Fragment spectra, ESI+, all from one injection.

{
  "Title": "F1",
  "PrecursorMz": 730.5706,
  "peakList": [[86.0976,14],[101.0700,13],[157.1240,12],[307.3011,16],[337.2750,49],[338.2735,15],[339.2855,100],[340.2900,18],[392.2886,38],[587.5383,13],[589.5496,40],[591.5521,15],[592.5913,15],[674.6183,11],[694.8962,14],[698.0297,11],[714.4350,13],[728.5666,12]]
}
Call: Ion formula probably C41H81NO7P+. Retention 5.8 min.

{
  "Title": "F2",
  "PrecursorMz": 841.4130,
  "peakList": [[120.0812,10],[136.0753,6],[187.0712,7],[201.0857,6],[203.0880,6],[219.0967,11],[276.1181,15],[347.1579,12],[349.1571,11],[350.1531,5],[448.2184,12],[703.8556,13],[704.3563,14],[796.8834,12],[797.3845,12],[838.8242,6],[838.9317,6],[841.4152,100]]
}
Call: Fragments with one fitting formula: 136.0753 C8H10NO+, 120.0812 C8H10N+. Often a marker: 136.0753 (tyrosine immonium), 120.0812 (phenylalanine immonium); isomers are possible. Formula: undetermined. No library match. Retention 4.8 min.

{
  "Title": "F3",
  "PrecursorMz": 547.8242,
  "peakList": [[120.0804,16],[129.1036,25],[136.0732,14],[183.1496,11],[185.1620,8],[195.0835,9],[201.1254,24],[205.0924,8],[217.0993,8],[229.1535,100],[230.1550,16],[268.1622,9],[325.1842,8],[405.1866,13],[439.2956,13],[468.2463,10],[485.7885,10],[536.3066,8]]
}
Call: Fragments with one fitting formula: 120.0804 C8H10N+. Often a marker: 120.0804 (phenylalanine immonium); isomers are possible. Formula: undetermined. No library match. Retention 4.9 min.

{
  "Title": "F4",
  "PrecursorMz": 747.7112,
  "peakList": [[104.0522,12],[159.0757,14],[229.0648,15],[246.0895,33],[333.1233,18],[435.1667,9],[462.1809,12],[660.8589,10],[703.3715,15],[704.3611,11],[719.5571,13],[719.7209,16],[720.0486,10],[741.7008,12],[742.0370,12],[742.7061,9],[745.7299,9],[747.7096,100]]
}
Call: Fragments with one fitting formula: 159.0757 C6H11N2O3+. Formula: undetermined. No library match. Retention 5.1 min.

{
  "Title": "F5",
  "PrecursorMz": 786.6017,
  "peakList": [[184.0734,29],[339.2914,5],[352.2902,3],[437.1970,3],[544.8228,3],[601.5181,4],[603.5319,28,"C39H71O4+"],[604.5364,6],[605.5489,100,"C39H73O4+"],[606.5485,13],[784.2113,3],[786.6029,20,"precursor"]]
}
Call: Ion formula probably C44H85NO8P+. A better scan would help confirm this. Retention 5.9 min.

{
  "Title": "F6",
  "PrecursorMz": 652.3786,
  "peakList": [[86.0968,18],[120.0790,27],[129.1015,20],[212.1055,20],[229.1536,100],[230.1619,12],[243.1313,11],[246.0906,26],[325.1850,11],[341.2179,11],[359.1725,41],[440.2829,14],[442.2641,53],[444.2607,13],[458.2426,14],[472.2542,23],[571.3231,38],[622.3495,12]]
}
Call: Fragments with one fitting formula: 86.0968 C5H12N+. Often a marker: 86.0968 (leucine or isoleucine immonium); isomers are possible. Formula candidates: C33H54N3O10+ (score 0.12, explains 82%). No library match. Retention 4.8 min.

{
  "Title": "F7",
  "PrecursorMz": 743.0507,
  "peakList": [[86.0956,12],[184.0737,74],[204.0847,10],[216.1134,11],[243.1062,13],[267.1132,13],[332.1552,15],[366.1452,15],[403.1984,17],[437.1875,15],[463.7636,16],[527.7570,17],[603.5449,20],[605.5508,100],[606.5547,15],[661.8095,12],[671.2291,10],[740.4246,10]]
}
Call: Fragments with one fitting formula: 86.0956 C5H12N+. Formula: undetermined. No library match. Retention 6.1 min.

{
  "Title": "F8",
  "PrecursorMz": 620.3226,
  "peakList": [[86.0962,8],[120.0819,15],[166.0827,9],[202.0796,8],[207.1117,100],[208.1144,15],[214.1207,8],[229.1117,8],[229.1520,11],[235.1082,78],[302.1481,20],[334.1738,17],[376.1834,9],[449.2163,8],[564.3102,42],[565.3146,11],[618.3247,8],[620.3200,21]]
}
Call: Fragments with one fitting formula: 86.0962 C5H12N+. Formula: undetermined. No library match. Retention 4.6 min.

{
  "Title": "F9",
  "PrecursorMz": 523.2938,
  "peakList": [[86.0982,14],[104.0500,13,"C7H6N+"],[120.0800,43,"C8H10N+"],[129.1028,15,"C6H13N2O+"],[132.0833,11,"C6H14NS+"],[136.0746,16,"C8H10NO+"],[159.0895,19],[166.0871,10],[172.1161,30,"C9H18NS+"],[199.1815,11],[217.1356,100,"C10H21N2OS+"],[218.1421,18],[229.1145,11],[245.1299,36],[246.1334,13],[248.1491,11,"C11H22NO5+"],[263.1374,25,"C14H19N2O3+"],[279.1721,11]]
}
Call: Ion formula probably C26H43N4O5S+. Retention 4.6 min.

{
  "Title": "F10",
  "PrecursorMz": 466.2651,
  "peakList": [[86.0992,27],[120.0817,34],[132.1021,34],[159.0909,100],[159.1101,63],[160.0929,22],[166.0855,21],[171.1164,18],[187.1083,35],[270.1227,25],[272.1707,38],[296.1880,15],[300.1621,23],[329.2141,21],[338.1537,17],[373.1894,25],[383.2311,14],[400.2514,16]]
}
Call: Fragments with one fitting formula: 171.1164 C13H15+, 159.0909 C10H11N2+, 132.1021 C6H14NO2+. Often a marker: 159.0909 (tryptophan immonium); isomers are possible. Formula: undetermined. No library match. Retention 4.5 min.

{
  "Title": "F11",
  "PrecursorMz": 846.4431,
  "peakList": [[119.0855,55,"C9H11+"],[120.0889,4],[135.0801,19,"C9H11O+"],[281.1391,24],[282.1388,5],[415.2104,100,"C24H31O6+"],[416.2153,25],[417.2162,5],[432.2386,3],[437.1914,40]]
}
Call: Ion formula probably C48H64NO12+. This ion alone may not settle the call. Retention 6.1 min.

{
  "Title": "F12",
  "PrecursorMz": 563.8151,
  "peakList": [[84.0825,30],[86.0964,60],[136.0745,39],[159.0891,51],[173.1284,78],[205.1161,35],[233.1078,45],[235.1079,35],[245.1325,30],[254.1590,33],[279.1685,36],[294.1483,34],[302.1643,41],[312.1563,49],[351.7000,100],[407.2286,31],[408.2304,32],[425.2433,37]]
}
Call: Fragments with one fitting formula: 173.1284 C8H17N2O2+, 86.0964 C5H12N+. Often a marker: 86.0964 (leucine or isoleucine immonium); isomers are possible. Formula: undetermined. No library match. Retention 4.5 min.

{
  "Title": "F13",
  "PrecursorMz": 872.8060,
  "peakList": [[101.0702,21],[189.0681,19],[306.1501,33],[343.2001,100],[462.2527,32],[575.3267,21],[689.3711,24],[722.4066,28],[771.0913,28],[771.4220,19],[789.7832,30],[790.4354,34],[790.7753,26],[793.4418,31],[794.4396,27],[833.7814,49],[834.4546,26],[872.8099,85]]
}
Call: Fragments with one fitting formula: 101.0702 C4H9N2O+. Formula: undetermined. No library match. Retention 6.0 min.

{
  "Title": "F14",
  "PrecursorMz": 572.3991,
  "peakList": [[84.0529,10],[84.0823,17],[106.0702,10],[129.1029,100,"C6H13N2O+"],[130.1022,16],[164.9204,14],[171.1109,10],[186.1237,13,"C8H16N3O2+"],[203.1352,11],[209.0694,10,"C11H7N5+•"],[216.1388,17],[250.1165,10],[305.1859,19,"C17H25N2O3+"],[455.7476,12],[466.2637,11],[484.3590,14,"C25H48N4O5+•"],[497.8155,11],[572.4017,24,"precursor"]]
}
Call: Ion formula probably C28H54N5O7+. A better scan would help confirm this. Retention 5.8 min.

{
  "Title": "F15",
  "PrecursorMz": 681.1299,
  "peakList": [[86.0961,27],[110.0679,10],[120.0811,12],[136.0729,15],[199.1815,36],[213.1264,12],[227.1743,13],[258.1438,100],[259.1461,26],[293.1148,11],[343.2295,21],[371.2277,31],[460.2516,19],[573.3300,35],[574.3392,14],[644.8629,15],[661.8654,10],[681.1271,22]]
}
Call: Fragments with one fitting formula: 120.0811 C8H10N+, 86.0961 C5H12N+. Often a marker: 86.0961 (leucine or isoleucine immonium); isomers are possible. Formula: undetermined. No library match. Retention 5.5 min.

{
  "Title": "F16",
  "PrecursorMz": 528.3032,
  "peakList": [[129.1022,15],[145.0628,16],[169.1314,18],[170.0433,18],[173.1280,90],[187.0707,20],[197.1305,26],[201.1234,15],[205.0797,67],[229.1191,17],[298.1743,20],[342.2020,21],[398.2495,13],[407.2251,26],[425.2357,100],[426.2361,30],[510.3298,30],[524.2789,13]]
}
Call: Fragments with one fitting formula: 173.1280 C8H17N2O2+, 129.1022 C6H13N2O+. Formula: undetermined. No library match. Retention 4.7 min.

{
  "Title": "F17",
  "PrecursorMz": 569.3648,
  "peakList": [[86.0956,11,"C5H12N+"],[120.0803,10,"C8H10N+"],[129.1016,10,"C6H13N2O+"],[201.1231,38,"C9H17N2O3+"],[229.1170,37,"C10H17N2O4+"],[229.1536,100,"C11H21N2O3+"],[230.1567,16],[242.1512,22],[327.2350,6,"C11H31N6O5+"],[328.2188,7,"C11H30N5O6+"],[342.2008,17,"C16H28N3O5+"],[355.2331,5,"C17H31N4O4+"],[440.3201,14],[441.3215,5],[456.3204,9],[470.2603,11,"C21H36N5O7+ loss of C6H13N"],[551.3533,8,"C27H47N6O6+ loss of H2O"],[555.3848,9]]
}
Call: Ion formula probably C27H49N6O7+. A better scan would help confirm this. Retention 4.7 min.

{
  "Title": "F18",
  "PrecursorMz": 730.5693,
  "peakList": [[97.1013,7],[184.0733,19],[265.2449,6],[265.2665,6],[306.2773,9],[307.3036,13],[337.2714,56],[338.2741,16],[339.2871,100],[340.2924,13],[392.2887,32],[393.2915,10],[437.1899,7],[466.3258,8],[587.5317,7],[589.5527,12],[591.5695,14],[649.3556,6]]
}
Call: Composition C41H81NO7P+; not identified further. A better scan would help confirm this. Retention 6.2 min.

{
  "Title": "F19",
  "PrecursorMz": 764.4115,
  "peakList": [[86.0975,9],[136.0740,14,"C6H8N4+•"],[159.0905,36,"C10H11N2+"],[184.0715,16],[215.1428,9,"C15H19O+"],[229.1530,12],[258.1373,11],[272.1728,48],[273.1843,19,"C18H25O2+"],[300.1685,100],[369.1907,15,"C20H25N4O3+"],[374.1690,12],[465.2588,17],[466.2562,19],[486.2437,38],[487.2555,17,"C25H35N4O6+"],[599.3423,12,"C30H45N7O6+•"],[764.4150,9,"precursor"]]
}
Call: Ion C43H54N7O6+, likely [M+H]+ of C43H53N7O6; structure open. Retention 5.4 min.
Structure candidates for C43H53N7O6 [M+H]+, most likely first: CC(C)CC(NC(=O)C(CC(C)C)NC(=O)C(Cc1c[nH]c2ccccc12)NC(=O)C(Cc1ccccc1)NC(=O)C(N)Cc1c[nH]c2ccccc12)C(=O)O 15%; CCC(C)C(NC(=O)C(N)Cc1c[nH]c2ccccc12)C(=O)NC(Cc1c[nH]c2ccccc12)C(=O)NC(CC(C)C)C(=O)NC(Cc1ccccc1)C(=O)O (in silico) 9%; CCC(C)C(NC(=O)C(Cc1c[nH]c2ccccc12)NC(=O)C(N)CC(C)C)C(=O)NC(Cc1ccccc1)C(=O)NC(Cc1c[nH]c2ccccc12)C(=O)O (in silico) 4%; other 72%

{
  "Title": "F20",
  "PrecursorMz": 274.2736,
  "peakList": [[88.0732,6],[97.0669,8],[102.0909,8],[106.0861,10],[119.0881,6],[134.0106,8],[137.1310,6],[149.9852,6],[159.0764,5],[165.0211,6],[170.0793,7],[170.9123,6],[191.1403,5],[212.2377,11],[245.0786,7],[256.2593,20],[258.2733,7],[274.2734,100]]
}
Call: Composition C16H36NO2+; not identified further. Retention 5.7 min.

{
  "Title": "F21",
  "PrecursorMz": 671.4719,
  "peakList": [[129.1028,67,"C6H13N2O+"],[138.0542,33,"C7H8NO2+"],[168.0649,17,"C8H10NO3+"],[169.1338,17,"C9H17N2O+"],[186.1247,100],[197.1266,17,"C8H15N5O+•"],[264.2672,54,"C18H34N+"],[265.1178,14,"C13H17N2O4+"],[265.2725,18],[281.1965,13],[282.2804,20],[347.2277,12,"C15H31N4O5+"],[453.3399,21],[454.3459,13],[538.4360,13,"C32H54N6O+•"],[566.4265,44,"C30H56N5O5+"],[653.4650,15],[671.4661,48,"precursor"]]
}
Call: Ion C33H63N6O8+, likely [M+H]+ of C33H62N6O8; structure open. A better scan would help confirm this. Retention 6.0 min.

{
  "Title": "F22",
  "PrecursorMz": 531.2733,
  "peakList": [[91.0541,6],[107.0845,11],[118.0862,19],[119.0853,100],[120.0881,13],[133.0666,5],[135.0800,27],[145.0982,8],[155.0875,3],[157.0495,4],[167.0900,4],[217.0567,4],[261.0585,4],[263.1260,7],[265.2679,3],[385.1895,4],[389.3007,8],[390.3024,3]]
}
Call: Fragments with one fitting formula: 135.0800 C9H11O+, 119.0853 C9H11+, 118.0862 C5H12NO2+, 91.0541 C7H7+. Formula: undetermined. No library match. Retention 6.2 min.

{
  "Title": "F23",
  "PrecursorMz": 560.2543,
  "peakList": [[110.0747,12],[120.0812,80,"C8H10N+"],[129.1042,11],[132.0799,21,"C9H10N+"],[159.0904,100,"C10H11N2+"],[165.1011,20,"C9H13N2O+"],[167.0818,18,"C8H11N2O2+"],[170.0652,11,"C4H12NO6+"],[187.0840,29],[215.0849,12],[215.1384,11,"C10H19N2O3+"],[217.1374,19,"C10H21N2OS+"],[233.1648,12,"C14H21N2O+"],[276.1337,30,"C14H18N3O3+"],[301.1542,22],[313.1573,11],[318.1773,19,"C12H24N5O5+"],[429.1534,15]]
}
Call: Ion C27H38N5O6S+, likely [M+H]+ of C27H37N5O6S; structure open. A better scan would help confirm this. Retention 4.6 min.

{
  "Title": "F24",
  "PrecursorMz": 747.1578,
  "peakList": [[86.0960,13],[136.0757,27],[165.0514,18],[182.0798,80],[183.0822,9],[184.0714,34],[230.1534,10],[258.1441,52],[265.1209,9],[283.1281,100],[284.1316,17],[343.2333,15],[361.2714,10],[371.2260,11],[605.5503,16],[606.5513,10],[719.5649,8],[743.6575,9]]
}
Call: Fragments with one fitting formula: 136.0757 C8H10NO+, 86.0960 C5H12N+. Often a marker: 136.0757 (tyrosine immonium); isomers are possible. Formula: undetermined. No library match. Retention 5.6 min.

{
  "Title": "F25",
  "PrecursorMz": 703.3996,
  "peakList": [[86.0973,19],[120.0786,25],[129.1007,26],[136.0747,9,"C8H10NO+"],[159.0906,21,"C10H11N2+"],[215.1368,49],[216.1408,12],[229.1182,14],[235.1075,38,"C12H15N2O3+"],[263.1024,100],[263.1348,16,"C9H19N4O5+"],[264.1060,16],[277.1395,9],[305.1285,13],[328.1845,16],[376.1862,70,"C19H26N3O5+"],[377.1869,22],[489.2615,9]]
}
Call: Ion C35H55N6O9+, likely [M+H]+ of C35H54N6O9; structure open. A better scan would help confirm this. Retention 4.5 min.

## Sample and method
Species: Homo sapiens
MS platform: maXis
Clinical group: cystic fibrosis
Method: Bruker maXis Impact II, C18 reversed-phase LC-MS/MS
Material: sputum
Extract: ethyl acetate and methanol
Study: Longitudinal CF Sputum Samples
